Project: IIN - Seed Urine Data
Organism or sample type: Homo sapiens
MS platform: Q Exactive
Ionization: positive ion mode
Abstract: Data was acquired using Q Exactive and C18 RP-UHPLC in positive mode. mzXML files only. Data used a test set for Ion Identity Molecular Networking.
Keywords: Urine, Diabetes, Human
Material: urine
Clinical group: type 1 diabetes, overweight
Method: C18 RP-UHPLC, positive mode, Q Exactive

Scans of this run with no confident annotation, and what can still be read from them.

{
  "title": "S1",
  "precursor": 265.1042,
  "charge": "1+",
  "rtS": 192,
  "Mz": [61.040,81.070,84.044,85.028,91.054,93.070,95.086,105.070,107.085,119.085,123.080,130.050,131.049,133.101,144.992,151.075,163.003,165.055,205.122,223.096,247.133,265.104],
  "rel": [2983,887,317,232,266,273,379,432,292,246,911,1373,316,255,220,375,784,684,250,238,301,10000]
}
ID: Ion formula probably C12H18NaO5+. A better scan would help confirm this.

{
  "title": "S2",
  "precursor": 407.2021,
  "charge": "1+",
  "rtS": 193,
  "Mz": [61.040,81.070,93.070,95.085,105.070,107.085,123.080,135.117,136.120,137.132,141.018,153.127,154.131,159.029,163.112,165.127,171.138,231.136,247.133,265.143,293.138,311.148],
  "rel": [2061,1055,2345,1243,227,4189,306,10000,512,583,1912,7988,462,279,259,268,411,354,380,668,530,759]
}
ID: Tentative formulas, best first: C17H31N2O9+ 0.51. Under C17H31N2O9+: assigned ions: 311.148 C16H23O6+, 293.138 C16H21O5+, 265.143 C15H21O4+, 171.138 C10H19O2+, 153.127 C10H17O+, 141.018 C6H5O4+, 137.132 C10H17+, 135.117 C10H15+, 107.085 C8H11+, 95.085 C7H11+, 93.070 C7H9+, 81.070 C6H9+. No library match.

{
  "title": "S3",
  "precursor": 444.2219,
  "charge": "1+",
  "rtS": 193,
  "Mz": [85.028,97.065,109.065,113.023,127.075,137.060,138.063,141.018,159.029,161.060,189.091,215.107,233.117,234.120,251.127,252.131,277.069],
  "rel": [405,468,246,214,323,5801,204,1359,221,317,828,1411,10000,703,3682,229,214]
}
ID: Likely formula C21H30O9 ([M+NH4]+, ion C21H34NO9+).
Peak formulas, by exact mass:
  251.127 C14H19O4+
  233.117 C14H17O3+
  215.107 C14H15O2+
  189.091 C12H13O2+
  141.018 C6H5O4+
  137.060 C8H9O2+
  97.065 C6H9O+
  85.028 C4H5O2+

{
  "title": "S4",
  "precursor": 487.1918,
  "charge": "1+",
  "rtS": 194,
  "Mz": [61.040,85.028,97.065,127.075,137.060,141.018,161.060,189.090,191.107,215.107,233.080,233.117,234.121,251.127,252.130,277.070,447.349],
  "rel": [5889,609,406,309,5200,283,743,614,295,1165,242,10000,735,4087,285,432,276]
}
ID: Tentative formulas, best first: C21H31N2O11+ 0.61. Under C21H31N2O11+: main product ions: 277.070 C14H13O6+, 251.127 C14H19O4+, 233.117 C14H17O3+, 215.107 C14H15O2+, 189.090 C12H13O2+, 161.060 C10H9O2+, 137.060 C8H9O2+, 97.065 C6H9O+, 85.028 C4H5O2+. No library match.

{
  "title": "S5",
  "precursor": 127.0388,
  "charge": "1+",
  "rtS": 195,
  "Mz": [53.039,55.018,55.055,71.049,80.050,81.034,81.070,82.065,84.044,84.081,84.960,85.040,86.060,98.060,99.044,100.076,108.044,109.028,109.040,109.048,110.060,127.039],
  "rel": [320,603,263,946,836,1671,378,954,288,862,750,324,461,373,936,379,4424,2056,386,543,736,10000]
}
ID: Mass differences fit H2O to 109.028, CO to 99.044, CH2O2 to 81.034. By mass alone: 109.028 C6H5O2+, 99.044 C5H7O2+, 85.040 C3H5N2O+, 81.034 C5H5O+, 71.049 C4H7O+, 55.055 C4H7+, 55.018 C3H3O+, 53.039 C4H5+. Formula: undetermined. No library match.

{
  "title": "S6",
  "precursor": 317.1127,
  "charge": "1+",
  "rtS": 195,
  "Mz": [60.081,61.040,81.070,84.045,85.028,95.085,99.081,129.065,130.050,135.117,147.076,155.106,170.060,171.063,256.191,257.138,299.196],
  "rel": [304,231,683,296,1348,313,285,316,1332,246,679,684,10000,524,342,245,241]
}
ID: Likely formula C16H16N2O5 ([M+H]+, ion C16H17N2O5+).
Peak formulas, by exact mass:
  170.060 C11H8NO+
  147.076 C5H11N2O3+
  130.050 C5H8NO3+
  85.028 C4H5O2+
  81.070 C6H9+
Candidates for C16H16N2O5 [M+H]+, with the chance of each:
  O=C(O)CCC(NC(=O)C=Cc1c[nH]c2ccccc12)C(=O)O (in silico): 0.12
  O=C(O)CCC(NC(=O)C=Cc1cc2ccccc2[nH]1)C(=O)O (in silico): 0.05
  something else: 0.83

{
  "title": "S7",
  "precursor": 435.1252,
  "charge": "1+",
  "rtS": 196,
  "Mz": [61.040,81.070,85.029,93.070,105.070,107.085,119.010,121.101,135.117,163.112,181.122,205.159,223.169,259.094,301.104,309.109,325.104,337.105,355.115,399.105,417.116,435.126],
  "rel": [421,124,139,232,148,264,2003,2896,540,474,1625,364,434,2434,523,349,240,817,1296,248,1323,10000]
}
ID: Mass differences fit H2O to 417.116, C6H8O6 to 259.094. Tentative formulas, best first: C19H24NaO10+ 0.88. If right, neutral C19H24O10, [M+Na]+. Under C19H24NaO10+: assigned ions: 417.116 C19H22NaO9+, 355.115 C18H20NaO6+, 325.104 C17H18NaO5+, 309.109 C17H18NaO4+, 301.104 C15H18NaO5+, 259.094 C13H16NaO4+, 205.159 C14H21O+, 181.122 C11H17O2+, 163.112 C11H15O+, 135.117 C10H15+, 121.101 C9H13+, 119.010 C5H4NaO2+, 107.085 C8H11+, 105.070 C8H9+, 93.070 C7H9+, 85.029 C4H5O2+, 81.070 C6H9+. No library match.

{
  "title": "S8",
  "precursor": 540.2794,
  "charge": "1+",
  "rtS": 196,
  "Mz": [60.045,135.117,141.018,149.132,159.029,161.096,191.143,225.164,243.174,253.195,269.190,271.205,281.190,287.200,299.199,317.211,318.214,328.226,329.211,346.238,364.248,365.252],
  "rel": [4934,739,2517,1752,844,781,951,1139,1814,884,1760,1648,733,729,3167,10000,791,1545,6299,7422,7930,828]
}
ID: Ion formula probably C27H42NO10+.
Peak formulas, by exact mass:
  364.248 C21H34NO4+
  346.238 C21H32NO3+
  329.211 C21H29O3+
  328.226 C21H30NO2+
  317.211 C20H29O3+
  299.199 C20H27O2+
  287.200 C19H27O2+
  281.190 C20H25O+
  271.205 C19H27O+
  269.190 C19H25O+
  253.195 C19H25+
  243.174 C17H23O+
  225.164 C17H21+
  191.143 C13H19O+
  161.096 C11H13O+
  159.029 C6H7O5+
  149.132 C11H17+
  141.018 C6H5O4+
  135.117 C10H15+
  60.045 C2H6NO+

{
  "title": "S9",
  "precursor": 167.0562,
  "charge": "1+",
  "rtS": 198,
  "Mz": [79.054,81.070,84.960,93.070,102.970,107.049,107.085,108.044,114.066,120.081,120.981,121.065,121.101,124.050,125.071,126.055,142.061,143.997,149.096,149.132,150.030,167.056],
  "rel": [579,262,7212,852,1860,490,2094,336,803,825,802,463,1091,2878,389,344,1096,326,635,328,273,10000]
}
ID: Likely formula C6H6N4O2 ([M+H]+, ion C6H7N4O2+). Some main peaks are unassigned, so the spectrum may be mixed.

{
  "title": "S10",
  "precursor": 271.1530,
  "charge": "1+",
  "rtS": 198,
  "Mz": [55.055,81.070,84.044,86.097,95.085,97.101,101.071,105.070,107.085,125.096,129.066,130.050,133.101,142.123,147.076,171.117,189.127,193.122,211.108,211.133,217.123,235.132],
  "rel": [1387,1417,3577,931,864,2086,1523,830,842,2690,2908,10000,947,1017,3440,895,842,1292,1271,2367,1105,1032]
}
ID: The ion is C14H23O5+. This ion alone may not settle the call. Some main peaks are unassigned, so the spectrum may be mixed.

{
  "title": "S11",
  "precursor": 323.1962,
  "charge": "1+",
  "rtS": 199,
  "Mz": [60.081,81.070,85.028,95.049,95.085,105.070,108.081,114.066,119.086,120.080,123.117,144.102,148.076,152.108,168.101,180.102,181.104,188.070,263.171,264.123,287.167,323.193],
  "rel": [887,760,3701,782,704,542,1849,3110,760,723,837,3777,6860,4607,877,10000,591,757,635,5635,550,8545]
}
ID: Mass differences fit C3H9N to 264.123. Tentative formulas, best first: C17H27N2O4+ 0.53. Under C17H27N2O4+: fragments: 264.123 C14H18NO4+, 180.102 C10H14NO2+, 168.101 C9H14NO2+, 152.108 C9H14NO+, 148.076 C9H10NO+, 144.102 C7H14NO2+, 123.117 C9H15+, 120.080 C8H10N+, 119.086 C9H11+, 108.081 C7H10N+, 105.070 C8H9+, 95.085 C7H11+, 95.049 C6H7O+, 85.028 C4H5O2+, 81.070 C6H9+, 60.081 C3H10N+. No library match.

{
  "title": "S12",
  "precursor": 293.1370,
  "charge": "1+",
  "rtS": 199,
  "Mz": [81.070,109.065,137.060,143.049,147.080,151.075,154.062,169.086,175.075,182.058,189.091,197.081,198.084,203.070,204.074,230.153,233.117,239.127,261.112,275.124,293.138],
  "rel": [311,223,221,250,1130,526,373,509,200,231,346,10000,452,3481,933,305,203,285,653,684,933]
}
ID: Ion formula probably C16H21O5+. A better scan would help confirm this.
Peak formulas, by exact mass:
  293.138 precursor
  261.112 C15H17O4+ (loss of CH4O)
  203.070 C12H11O3+ (loss of C4H10O2)
  197.081 C10H13O4+ (loss of C6H8O)
  169.086 C9H13O3+
  151.075 C9H11O2+
  147.080 C10H11O+

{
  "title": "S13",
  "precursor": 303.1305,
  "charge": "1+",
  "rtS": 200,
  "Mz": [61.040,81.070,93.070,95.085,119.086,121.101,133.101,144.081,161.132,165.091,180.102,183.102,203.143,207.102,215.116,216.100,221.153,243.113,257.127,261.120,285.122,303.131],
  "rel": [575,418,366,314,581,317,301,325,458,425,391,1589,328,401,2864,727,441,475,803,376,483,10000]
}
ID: Ion formula probably C14H20N2NaO4+. This ion alone may not settle the call.
Peak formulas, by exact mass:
  303.131 precursor
  285.122 C14H18N2NaO3+ (loss of H2O)
  261.120 C12H18N2NaO3+ (loss of C2H2O)
  257.127 C13H18N2NaO2+ (loss of CH2O2)
  243.113 C14H15N2O2+ (loss of H5NaO2)
  216.100 C11H15NNaO2+ (loss of C3H5NO2)
  215.116 C11H16N2NaO+ (loss of C3H4O3)
  207.102 C12H15O3+ (loss of C2H5N2NaO)
  183.102 C10H15O3+
  180.102 C10H14NO2+
  165.091 C10H13O2+
  161.132 C12H17+
  144.081 C10H10N+
  133.101 C10H13+
  121.101 C9H13+
  119.086 C9H11+
  95.085 C7H11+
  93.070 C7H9+
  81.070 C6H9+

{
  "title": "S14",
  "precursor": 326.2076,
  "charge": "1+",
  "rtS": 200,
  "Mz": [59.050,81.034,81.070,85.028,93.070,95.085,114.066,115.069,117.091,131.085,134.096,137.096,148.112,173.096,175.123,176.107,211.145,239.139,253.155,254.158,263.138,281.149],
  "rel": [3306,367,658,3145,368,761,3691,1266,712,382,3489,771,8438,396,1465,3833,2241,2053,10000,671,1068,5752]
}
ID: Ion formula probably C16H28N3O4+.
Peak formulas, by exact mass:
  281.149 C14H21N2O4+ (loss of C2H7N)
  263.138 C14H19N2O3+ (loss of C2H9NO)
  253.155 C13H21N2O3+ (loss of C3H7NO)
  239.139 C12H19N2O3+ (loss of C4H9NO)
  211.145 C11H19N2O2+
  176.107 C11H14NO+
  175.123 C11H15N2+
  148.112 C10H14N+
  137.096 C9H13O+
  134.096 C9H12N+
  117.091 C6H13O2+
  114.066 C4H8N3O+
  95.085 C7H11+
  85.028 C4H5O2+
  81.070 C6H9+
  59.050 C3H7O+

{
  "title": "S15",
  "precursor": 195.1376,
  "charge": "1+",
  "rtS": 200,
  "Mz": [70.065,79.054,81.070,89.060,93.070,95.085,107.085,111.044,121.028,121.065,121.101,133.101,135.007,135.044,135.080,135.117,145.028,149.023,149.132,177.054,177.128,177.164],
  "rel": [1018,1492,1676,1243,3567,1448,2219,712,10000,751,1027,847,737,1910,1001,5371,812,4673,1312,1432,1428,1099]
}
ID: Mass differences fit H2O to 177.128, CH2O2 to 149.132, C2H4O2 to 135.117. By mass alone: 149.132 C11H17+, 135.117 C10H15+, 135.080 C9H11O+, 133.101 C10H13+, 121.101 C9H13+, 121.065 C8H9O+, 111.044 C6H7O2+, 107.085 C8H11+, 95.085 C7H11+, 93.070 C7H9+, 89.060 C4H9O2+, 81.070 C6H9+, 79.054 C6H7+. Formula: undetermined. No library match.

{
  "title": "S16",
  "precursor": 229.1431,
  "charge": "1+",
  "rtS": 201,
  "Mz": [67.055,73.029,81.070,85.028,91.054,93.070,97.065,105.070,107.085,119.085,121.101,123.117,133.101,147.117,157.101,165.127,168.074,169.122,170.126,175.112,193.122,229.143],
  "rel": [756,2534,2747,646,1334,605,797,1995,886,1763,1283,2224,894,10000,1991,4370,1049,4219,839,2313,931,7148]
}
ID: Probably FA 12:2;O2, C12H20O4, as [M+H]+.
Peak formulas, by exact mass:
  229.143 precursor
  193.122 C12H17O2+ (loss of 2 H2O)
  175.112 C12H15O+ (loss of 3 H2O)
  169.122 C10H17O2+ (loss of C2H4O2)
  165.127 C11H17O+ (loss of CH2O2 + H2O)
  157.101 C12H13+ (loss of H8O4)
  147.117 C11H15+ (loss of CH6O4)
  133.101 C10H13+ (loss of C2H8O4)
  123.117 C9H15+
  121.101 C9H13+
  119.085 C9H11+
  107.085 C8H11+
  105.070 C8H9+
  97.065 C6H9O+
  93.070 C7H9+
  91.054 C7H7+
  85.028 C4H5O2+
  81.070 C6H9+
  73.029 C3H5O2+
  67.055 C5H7+

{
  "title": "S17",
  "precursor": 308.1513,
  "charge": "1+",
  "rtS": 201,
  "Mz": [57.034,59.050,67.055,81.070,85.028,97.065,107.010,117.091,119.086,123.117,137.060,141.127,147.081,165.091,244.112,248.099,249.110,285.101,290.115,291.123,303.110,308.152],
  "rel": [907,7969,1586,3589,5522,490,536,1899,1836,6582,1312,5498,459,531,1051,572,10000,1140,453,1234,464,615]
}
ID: The ion is C13H26NO5S+. A better scan would help confirm this.
Peak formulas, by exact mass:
  308.152 precursor
  165.091 C10H13O2+
  147.081 C10H11O+
  141.127 C9H17O+
  137.060 C8H9O2+
  123.117 C9H15+
  119.086 C9H11+
  117.091 C6H13O2+
  97.065 C6H9O+
  85.028 C4H5O2+
  81.070 C6H9+
  67.055 C5H7+
  59.050 C3H7O+
  57.034 C3H5O+

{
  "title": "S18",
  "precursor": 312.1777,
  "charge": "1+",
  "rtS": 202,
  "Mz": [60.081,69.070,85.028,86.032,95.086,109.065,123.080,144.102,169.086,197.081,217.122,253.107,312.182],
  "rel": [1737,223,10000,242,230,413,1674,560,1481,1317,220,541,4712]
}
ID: Ion formula probably C16H26NO5+.
Peak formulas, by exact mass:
  312.182 precursor
  253.107 C13H17O5+ (loss of C3H9N)
  197.081 C10H13O4+
  169.086 C9H13O3+
  144.102 C7H14NO2+
  123.080 C8H11O+
  109.065 C7H9O+
  85.028 C4H5O2+
  60.081 C3H10N+

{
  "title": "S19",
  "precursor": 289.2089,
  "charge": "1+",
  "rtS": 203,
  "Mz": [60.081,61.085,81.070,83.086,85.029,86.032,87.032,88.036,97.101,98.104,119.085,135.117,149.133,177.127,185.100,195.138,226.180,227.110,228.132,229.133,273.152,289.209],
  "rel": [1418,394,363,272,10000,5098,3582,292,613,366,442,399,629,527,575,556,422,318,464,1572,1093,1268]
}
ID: By mass alone: 85.029 C4H5O2+, 60.081 C3H10N+. Formula: undetermined. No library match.

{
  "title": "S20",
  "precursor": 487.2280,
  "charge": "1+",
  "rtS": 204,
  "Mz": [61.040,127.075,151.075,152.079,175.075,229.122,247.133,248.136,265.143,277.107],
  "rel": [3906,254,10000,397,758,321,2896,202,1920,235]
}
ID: Ion formula probably C22H35N2O10+. This ion alone may not settle the call.
Peak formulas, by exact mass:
  265.143 C15H21O4+
  247.133 C15H19O3+
  175.075 C11H11O2+
  151.075 C9H11O2+

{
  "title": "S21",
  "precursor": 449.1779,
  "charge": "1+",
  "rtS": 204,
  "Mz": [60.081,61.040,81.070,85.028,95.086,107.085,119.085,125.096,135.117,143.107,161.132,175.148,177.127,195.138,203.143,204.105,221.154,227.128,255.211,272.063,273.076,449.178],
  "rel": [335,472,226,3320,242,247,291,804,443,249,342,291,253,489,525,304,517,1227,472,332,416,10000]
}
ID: Likely formula C21H30O9 ([M+Na]+, ion C21H30NaO9+). This ion alone may not settle the call.
Peak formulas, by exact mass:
  449.178 precursor
  227.128 C12H19O4+
  221.154 C14H21O2+
  203.143 C14H19O+
  195.138 C12H19O2+
  177.127 C12H17O+
  175.148 C13H19+
  161.132 C12H17+
  143.107 C8H15O2+
  135.117 C10H15+
  125.096 C8H13O+
  119.085 C9H11+
  107.085 C8H11+
  95.086 C7H11+
  85.028 C4H5O2+
  81.070 C6H9+

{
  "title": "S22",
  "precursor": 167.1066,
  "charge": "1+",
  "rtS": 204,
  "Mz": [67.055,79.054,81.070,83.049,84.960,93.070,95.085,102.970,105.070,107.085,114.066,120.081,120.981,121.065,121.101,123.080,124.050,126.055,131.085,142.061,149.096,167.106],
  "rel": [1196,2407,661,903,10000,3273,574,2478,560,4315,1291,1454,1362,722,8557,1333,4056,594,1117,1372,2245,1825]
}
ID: Mass differences fit H2O to 149.096, 2 H2O to 131.085, CH2O2 to 121.101, C2H4O2 to 107.085. By mass alone: 149.096 C10H13O+, 124.050 C5H6N3O+, 123.080 C8H11O+, 121.101 C9H13+, 121.065 C8H9O+, 120.081 C8H10N+, 114.066 C4H8N3O+, 107.085 C8H11+, 105.070 C8H9+, 95.085 C7H11+, 93.070 C7H9+, 83.049 C5H7O+, 81.070 C6H9+, 79.054 C6H7+, 67.055 C5H7+. Formula: undetermined. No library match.
